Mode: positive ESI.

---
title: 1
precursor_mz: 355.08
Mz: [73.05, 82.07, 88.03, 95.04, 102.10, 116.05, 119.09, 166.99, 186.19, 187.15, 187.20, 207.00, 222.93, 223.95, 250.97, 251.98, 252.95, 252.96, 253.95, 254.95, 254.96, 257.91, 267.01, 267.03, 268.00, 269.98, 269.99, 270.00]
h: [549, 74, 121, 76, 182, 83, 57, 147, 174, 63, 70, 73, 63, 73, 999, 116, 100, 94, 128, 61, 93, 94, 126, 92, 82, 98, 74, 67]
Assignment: Likely inorganic or metal-containing ion. A better scan would help confirm this. Estimated probability 0.71. Eluted at 13.4 min.

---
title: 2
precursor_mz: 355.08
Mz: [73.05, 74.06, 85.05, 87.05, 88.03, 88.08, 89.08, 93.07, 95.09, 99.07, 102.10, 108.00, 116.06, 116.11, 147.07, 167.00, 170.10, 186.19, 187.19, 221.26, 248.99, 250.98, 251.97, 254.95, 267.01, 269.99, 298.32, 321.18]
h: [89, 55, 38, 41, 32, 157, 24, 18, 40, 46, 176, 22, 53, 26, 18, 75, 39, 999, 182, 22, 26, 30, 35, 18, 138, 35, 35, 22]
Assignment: Likely inorganic or metal-containing ion. A better scan would help confirm this. Estimated probability 0.68. Eluted at 13.4 min.

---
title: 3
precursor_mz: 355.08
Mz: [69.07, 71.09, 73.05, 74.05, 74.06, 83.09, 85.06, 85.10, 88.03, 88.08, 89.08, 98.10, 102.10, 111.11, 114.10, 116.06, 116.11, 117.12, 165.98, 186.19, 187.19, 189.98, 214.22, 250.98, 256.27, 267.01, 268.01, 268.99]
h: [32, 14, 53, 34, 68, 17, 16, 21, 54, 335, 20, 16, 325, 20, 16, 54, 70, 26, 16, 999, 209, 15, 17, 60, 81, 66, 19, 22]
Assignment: Likely inorganic or metal-containing ion. A better scan would help confirm this. Estimated probability 0.72. Eluted at 13.5 min.

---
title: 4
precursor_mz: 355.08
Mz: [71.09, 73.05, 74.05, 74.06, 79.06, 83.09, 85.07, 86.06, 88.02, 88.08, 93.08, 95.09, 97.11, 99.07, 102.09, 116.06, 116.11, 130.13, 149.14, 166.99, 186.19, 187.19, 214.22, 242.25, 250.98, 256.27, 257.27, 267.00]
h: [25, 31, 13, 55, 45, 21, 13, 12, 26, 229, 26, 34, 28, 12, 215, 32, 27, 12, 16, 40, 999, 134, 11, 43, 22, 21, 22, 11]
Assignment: Likely inorganic or metal-containing ion. A better scan would help confirm this. Estimated probability 0.71. Eluted at 13.5 min.
